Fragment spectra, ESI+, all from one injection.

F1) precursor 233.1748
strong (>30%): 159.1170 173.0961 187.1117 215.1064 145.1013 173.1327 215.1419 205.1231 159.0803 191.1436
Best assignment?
No confident formula. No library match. Elutes at 9.4 min.

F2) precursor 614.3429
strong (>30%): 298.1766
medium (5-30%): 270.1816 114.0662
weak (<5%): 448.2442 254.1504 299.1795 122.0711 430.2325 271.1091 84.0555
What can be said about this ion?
By mass alone: 114.0662 C4H8N3O+. Formula candidates: C33H48N3O8+, score 0.30. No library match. Elutes at 9.3 min.

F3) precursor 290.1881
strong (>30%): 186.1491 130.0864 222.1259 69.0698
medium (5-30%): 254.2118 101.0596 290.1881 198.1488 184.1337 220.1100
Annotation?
Neutral losses: HCl to 254.2118, C5H8 to 222.1259. By mass alone: 130.0864 C6H12NO2+, 101.0596 C5H9O2+, 69.0698 C5H9+. Formula candidates: C14H29NO3P+, score 0.43; C15H29ClNO2+, score 0.08. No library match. Elutes at 8.1 min.

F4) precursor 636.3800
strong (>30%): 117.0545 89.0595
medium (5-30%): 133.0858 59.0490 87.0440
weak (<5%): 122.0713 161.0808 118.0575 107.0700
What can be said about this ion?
[M+NH4]+ of C27H54O15, probably COC(=O)COCCOCCOCCOCCOCCOCCOCCOCCOCCOCCOCCOCCO. Class: Carboxylic acids and derivatives. Estimated probability 0.74. Elutes at 8.4 min.
Peak formulas, by exact mass: 59.0490 C3H7O+ | 87.0440 C4H7O2+ | 89.0595 C4H9O2+ | 117.0545 C5H9O3+ | 133.0858 C6H13O3+ | 161.0808 C7H13O4+
Candidates for C27H54O15 [M+NH4]+, with the chance of each: 74% COC(=O)COCCOCCOCCOCCOCCOCCOCCOCCOCCOCCOCCOCCO | 6% O=C(O)CCOCCOCCOCCOCCOCCOCCOCCOCCOCCOCCOCCOCCO | 20% something else

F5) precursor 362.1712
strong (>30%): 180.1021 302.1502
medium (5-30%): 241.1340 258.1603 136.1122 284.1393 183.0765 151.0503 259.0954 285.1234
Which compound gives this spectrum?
Best ion formula, uncertain: C18H24N3O5+. Estimated probability 0.64. Elutes at 8.2 min.
Peak formulas, by exact mass: 136.1122 C9H14N+ | 151.0503 C7H7N2O2+ | 180.1021 C10H14NO2+ | 183.0765 C8H11N2O3+ | 241.1340 C15H17N2O+ | 258.1603 C15H20N3O+ | 284.1393 C16H18N3O2+ (loss of C2H6O3) | 285.1234 C16H17N2O3+ (loss of C2H7NO2) | 302.1502 C16H20N3O3+ (loss of C2H4O2)

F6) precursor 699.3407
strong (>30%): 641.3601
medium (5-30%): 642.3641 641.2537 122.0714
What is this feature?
Best ion formula, uncertain: C29H56NaO17+. This scan alone may not settle the call. Elutes at 8.9 min.

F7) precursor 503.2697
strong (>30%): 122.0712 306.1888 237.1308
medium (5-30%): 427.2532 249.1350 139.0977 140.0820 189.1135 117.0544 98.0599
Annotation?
By mass alone: 140.0820 C6H10N3O+, 139.0977 C6H11N4+, 122.0712 C6H8N3+, 117.0544 C5H9O3+, 98.0599 C5H8NO+. No confident formula. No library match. Elutes at 9.3 min.

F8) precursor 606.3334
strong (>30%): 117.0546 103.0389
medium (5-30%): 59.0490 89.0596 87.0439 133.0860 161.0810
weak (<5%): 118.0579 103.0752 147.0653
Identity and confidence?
[M+NH4]+ of C25H48O15, probably COC(=O)COCCOCCOCCOCCOCCOCCOCCOCCOCCOCCOCC(=O)O. Class: Carboxylic acids and derivatives. Estimated probability 0.71. Elutes at 8.3 min.
Peak formulas, by exact mass: 59.0490 C3H7O+ | 87.0439 C4H7O2+ | 89.0596 C4H9O2+ | 103.0389 C4H7O3+ | 117.0546 C5H9O3+ | 133.0860 C6H13O3+ | 161.0810 C7H13O4+
Candidates for C25H48O15 [M+NH4]+, with the chance of each: 71% COC(=O)COCCOCCOCCOCCOCCOCCOCCOCCOCCOCCOCC(=O)O | 29% something else

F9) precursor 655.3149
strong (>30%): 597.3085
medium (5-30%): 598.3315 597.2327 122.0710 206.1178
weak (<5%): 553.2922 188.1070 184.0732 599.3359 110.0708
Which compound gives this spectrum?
[M+Na]+ of C27H52O16; best candidate, uncertain: COC(=O)COCCOCCOCCOCCOCCOCCOCCOCCOCCOCCOCCOCC(=O)O. Class: Carboxylic acids and derivatives. Another ion of the same compound would help confirm this. Estimated probability 0.65. Elutes at 8.6 min.
Peak formulas, by exact mass: 597.3085 C25H50NaO14+ (loss of C2H2O2)

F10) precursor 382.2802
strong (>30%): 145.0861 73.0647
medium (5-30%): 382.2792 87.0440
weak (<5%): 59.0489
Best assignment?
Likely formula C18H36O7 ([M+NH4]+, ion C18H40NO7+). Estimated probability 0.81. Elutes at 10.7 min.
Peak formulas, by exact mass: 59.0489 C3H7O+ | 73.0647 C4H9O+ | 87.0440 C4H7O2+ | 145.0861 C7H13O3+ | 382.2792 C18H40NO7+ (precursor)

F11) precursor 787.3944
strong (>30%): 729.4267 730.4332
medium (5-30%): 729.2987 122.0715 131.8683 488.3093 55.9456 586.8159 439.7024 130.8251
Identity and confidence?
The ion is C33H64NaO19+. Another ion of the same compound would help confirm this. Elutes at 9.4 min.

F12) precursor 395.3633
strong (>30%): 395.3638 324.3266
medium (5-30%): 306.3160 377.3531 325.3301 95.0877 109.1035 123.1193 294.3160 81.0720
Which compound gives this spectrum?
Best ion formula, uncertain: C24H47N2O2+. Estimated probability 0.81. Elutes at 10.2 min.
Peak formulas, by exact mass: 294.3160 C20H40N+ | 306.3160 C21H40N+ (loss of C3H7NO2) | 324.3266 C21H42NO+ (loss of C3H5NO) | 377.3531 C24H45N2O+ (loss of H2O) | 395.3638 C24H47N2O2+ (precursor)

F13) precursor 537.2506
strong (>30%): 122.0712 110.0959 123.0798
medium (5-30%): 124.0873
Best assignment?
Best ion formula, uncertain: C22H42NaO13+. Another ion of the same compound would help confirm this. Elutes at 8.8 min.

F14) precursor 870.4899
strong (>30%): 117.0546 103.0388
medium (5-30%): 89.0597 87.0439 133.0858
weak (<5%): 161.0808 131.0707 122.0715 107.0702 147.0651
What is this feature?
By mass alone: 133.0858 C6H13O3+, 117.0546 C5H9O3+, 103.0388 C4H7O3+, 89.0597 C4H9O2+, 87.0439 C4H7O2+. No confident formula. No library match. Elutes at 9.8 min.

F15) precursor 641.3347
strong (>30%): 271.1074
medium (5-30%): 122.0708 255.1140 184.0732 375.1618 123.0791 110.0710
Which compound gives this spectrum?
The ion is C27H54NaO15+. Another ion of the same compound would help confirm this. Elutes at 8.4 min.

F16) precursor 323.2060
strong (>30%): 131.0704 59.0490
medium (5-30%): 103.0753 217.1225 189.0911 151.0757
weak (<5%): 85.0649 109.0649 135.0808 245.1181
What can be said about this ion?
Likely formula C15H30O7 ([M+H]+, ion C15H31O7+). Estimated probability 0.84. Elutes at 8.7 min.
Peak formulas, by exact mass: 59.0490 C3H7O+ | 85.0649 C5H9O+ | 103.0753 C5H11O2+ | 109.0649 C7H9O+ | 131.0704 C6H11O3+ | 135.0808 C9H11O+ | 151.0757 C9H11O2+

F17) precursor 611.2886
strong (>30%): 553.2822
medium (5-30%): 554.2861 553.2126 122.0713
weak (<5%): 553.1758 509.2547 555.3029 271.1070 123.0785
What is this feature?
[M+Na]+ of C25H48O15; best candidate, uncertain: COC(=O)COCCOCCOCCOCCOCCOCCOCCOCCOCCOCCOCC(=O)O. Class: Carboxylic acids and derivatives. Another ion of the same compound would help confirm this. Estimated probability 0.66. Elutes at 8.3 min.
Peak formulas, by exact mass: 553.2822 C23H46NaO13+ (loss of C2H2O2)

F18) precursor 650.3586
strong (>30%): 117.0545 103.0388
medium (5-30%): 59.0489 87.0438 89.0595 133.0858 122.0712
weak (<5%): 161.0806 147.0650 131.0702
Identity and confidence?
[M+NH4]+ of C27H52O16, probably COC(=O)COCCOCCOCCOCCOCCOCCOCCOCCOCCOCCOCCOCC(=O)O. Estimated probability 0.71. Elutes at 8.6 min.
Peak formulas, by exact mass: 59.0489 C3H7O+ | 87.0438 C4H7O2+ | 89.0595 C4H9O2+ | 103.0388 C4H7O3+ | 117.0545 C5H9O3+ | 133.0858 C6H13O3+ | 161.0806 C7H13O4+
Candidates for C27H52O16 [M+NH4]+, with the chance of each: 71% COC(=O)COCCOCCOCCOCCOCCOCCOCCOCCOCCOCCOCCOCC(=O)O | 29% something else

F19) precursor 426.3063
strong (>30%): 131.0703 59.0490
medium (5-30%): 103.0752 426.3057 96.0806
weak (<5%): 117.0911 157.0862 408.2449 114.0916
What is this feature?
Best ion formula, uncertain: C20H44NO8+. Estimated probability 0.67. Elutes at 10.3 min.
Peak formulas, by exact mass: 59.0490 C3H7O+ | 103.0752 C5H11O2+ | 117.0911 C6H13O2+ | 131.0703 C6H11O3+ | 426.3057 C20H44NO8+ (precursor)

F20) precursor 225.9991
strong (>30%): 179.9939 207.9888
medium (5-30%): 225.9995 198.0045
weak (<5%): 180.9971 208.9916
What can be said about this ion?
[M+H]+ of C9H7NO2S2, probably 2-(1,3-benzothiazol-2-ylsulfanyl)acetic acid, O=C(O)CSc1nc2ccccc2s1. Class: Benzothiazoles. Estimated probability 0.79. Elutes at 10.6 min.
Peak formulas, by exact mass: 179.9939 C8H6NS2+ (loss of CH2O2) | 198.0045 C8H8NOS2+ (loss of CO) | 207.9888 C9H6NOS2+ (loss of H2O) | 225.9995 C9H8NO2S2+ (precursor)
Candidates for C9H7NO2S2 [M+H]+, with the chance of each: 79% 2-(1,3-benzothiazol-2-ylsulfanyl)acetic acid, O=C(O)CSc1nc2ccccc2s1 | 21% something else

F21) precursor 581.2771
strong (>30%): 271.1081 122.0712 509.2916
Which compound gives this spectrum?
Best ion formula, uncertain: C24H46NaO14+. Another ion of the same compound would help confirm this. Elutes at 8.7 min.

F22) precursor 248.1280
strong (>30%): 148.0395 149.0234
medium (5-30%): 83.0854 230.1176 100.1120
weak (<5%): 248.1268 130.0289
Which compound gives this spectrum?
[M+H]+ of C14H17NO3, probably 2-(cyclohexylcarbamoyl)benzoic acid, O=C(O)c1ccccc1C(=O)NC1CCCCC1. Class: Benzene and substituted derivatives. Estimated probability 0.76. Elutes at 8.9 min.
Peak formulas, by exact mass: 83.0854 C6H11+ | 100.1120 C6H14N+ | 148.0395 C8H6NO2+ | 149.0234 C8H5O3+ (loss of C6H13N) | 230.1176 C14H16NO2+ (loss of H2O) | 248.1268 C14H18NO3+ (precursor)
Candidates for C14H17NO3 [M+H]+, with the chance of each: 76% 2-(cyclohexylcarbamoyl)benzoic acid, O=C(O)c1ccccc1C(=O)NC1CCCCC1 | 24% something else

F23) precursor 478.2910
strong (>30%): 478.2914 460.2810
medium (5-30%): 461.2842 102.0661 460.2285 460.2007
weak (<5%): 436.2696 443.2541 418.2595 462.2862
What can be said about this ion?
Likely formula C25H39N3O6 ([M+H]+, ion C25H40N3O6+). Estimated probability 0.87. Elutes at 8.5 min.
Peak formulas, by exact mass: 102.0661 C3H8N3O+ | 436.2696 C24H38NO6+ (loss of CH2N2) | 443.2541 C25H35N2O5+ (loss of H2O + NH3) | 460.2810 C25H38N3O5+ (loss of H2O) | 478.2914 C25H40N3O6+ (precursor)

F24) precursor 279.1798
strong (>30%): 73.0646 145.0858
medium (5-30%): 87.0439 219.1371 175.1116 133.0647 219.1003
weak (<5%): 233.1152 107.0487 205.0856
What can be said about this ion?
Likely formula C13H26O6 ([M+H]+, ion C13H27O6+). Estimated probability 0.85. Elutes at 8.7 min.
Peak formulas, by exact mass: 73.0646 C4H9O+ | 87.0439 C4H7O2+ | 107.0487 C7H7O+ | 133.0647 C9H9O+ | 145.0858 C7H13O3+ | 175.1116 C12H15O+

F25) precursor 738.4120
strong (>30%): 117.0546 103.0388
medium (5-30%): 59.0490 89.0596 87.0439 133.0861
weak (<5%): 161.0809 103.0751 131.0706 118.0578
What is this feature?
[M+NH4]+ of C31H60O18; best candidate, uncertain: COC(=O)COCCOCCOCCOCCOCCOCCOCCOCCOCCOCCOCCOCCOCCOCC(=O)O. Class: Carboxylic acids and derivatives. Estimated probability 0.54. Elutes at 9.1 min.
Peak formulas, by exact mass: 59.0490 C3H7O+ | 87.0439 C4H7O2+ | 89.0596 C4H9O2+ | 103.0388 C4H7O3+ | 117.0546 C5H9O3+ | 133.0861 C6H13O3+ | 161.0809 C7H13O4+
Candidates for C31H60O18 [M+NH4]+, with the chance of each: 54% COC(=O)COCCOCCOCCOCCOCCOCCOCCOCCOCCOCCOCCOCCOCCOCC(=O)O | 46% something else

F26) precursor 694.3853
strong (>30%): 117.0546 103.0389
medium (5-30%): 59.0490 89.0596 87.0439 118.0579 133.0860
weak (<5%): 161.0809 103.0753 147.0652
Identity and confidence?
[M+NH4]+ of C29H56O17; best candidate, uncertain: COC(=O)COCCOCCOCCOCCOCCOCCOCCOCCOCCOCCOCCOCCOCC(=O)O. Estimated probability 0.61. Elutes at 8.9 min.
Peak formulas, by exact mass: 59.0490 C3H7O+ | 87.0439 C4H7O2+ | 89.0596 C4H9O2+ | 103.0389 C4H7O3+ | 117.0546 C5H9O3+ | 133.0860 C6H13O3+ | 161.0809 C7H13O4+
Candidates for C29H56O17 [M+NH4]+, with the chance of each: 61% COC(=O)COCCOCCOCCOCCOCCOCCOCCOCCOCCOCCOCCOCCOCC(=O)O | 39% something else

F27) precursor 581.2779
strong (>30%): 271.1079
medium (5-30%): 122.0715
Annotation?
The ion is C24H46NaO14+. Another ion of the same compound would help confirm this. Elutes at 9.2 min.

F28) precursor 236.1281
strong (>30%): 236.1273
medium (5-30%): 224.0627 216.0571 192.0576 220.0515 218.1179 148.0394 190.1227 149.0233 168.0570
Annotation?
The ion is C13H18NO3+. This scan alone may not settle the call. Elutes at 9.0 min.

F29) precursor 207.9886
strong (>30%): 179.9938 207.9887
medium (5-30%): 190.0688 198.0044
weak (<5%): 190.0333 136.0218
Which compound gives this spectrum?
[M+H-H2O]+ of C9H7NO2S2, probably 2-(1,3-benzothiazol-2-ylsulfanyl)acetic acid, O=C(O)CSc1nc2ccccc2s1. Class: Benzothiazoles. Estimated probability 0.79. Elutes at 10.5 min.
Peak formulas, by exact mass: 179.9938 C8H6NS2+ (loss of CO) | 207.9887 C9H6NOS2+ (precursor)
Candidates for C9H7NO2S2 [M+H-H2O]+, with the chance of each: 79% 2-(1,3-benzothiazol-2-ylsulfanyl)acetic acid, O=C(O)CSc1nc2ccccc2s1 | 21% something else

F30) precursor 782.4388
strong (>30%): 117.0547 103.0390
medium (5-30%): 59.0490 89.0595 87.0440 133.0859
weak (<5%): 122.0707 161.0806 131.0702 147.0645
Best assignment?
[M+NH4]+ of C33H64O19; best candidate, uncertain: COC(=O)COCCOCCOCCOCCOCCOCCOCCOCCOCCOCCOCCOCCOCCOCCOCC(=O)O. Class: Carboxylic acids and derivatives. Estimated probability 0.66. Elutes at 9.4 min.
Peak formulas, by exact mass: 59.0490 C3H7O+ | 87.0440 C4H7O2+ | 89.0595 C4H9O2+ | 103.0390 C4H7O3+ | 117.0547 C5H9O3+ | 133.0859 C6H13O3+
Candidates for C33H64O19 [M+NH4]+, with the chance of each: 66% COC(=O)COCCOCCOCCOCCOCCOCCOCCOCCOCCOCCOCCOCCOCCOCCOCC(=O)O | 34% something else

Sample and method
Source given for the study: environmental samples
Acquired on: Q Exactive
Study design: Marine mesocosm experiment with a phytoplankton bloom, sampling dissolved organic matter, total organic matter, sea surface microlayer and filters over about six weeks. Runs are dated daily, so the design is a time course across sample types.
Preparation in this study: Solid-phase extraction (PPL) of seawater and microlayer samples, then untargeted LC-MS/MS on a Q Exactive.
Extract: solid-phase extraction (PPL)
Material: total organic matter
Setting: seaspray mesocosm
Project: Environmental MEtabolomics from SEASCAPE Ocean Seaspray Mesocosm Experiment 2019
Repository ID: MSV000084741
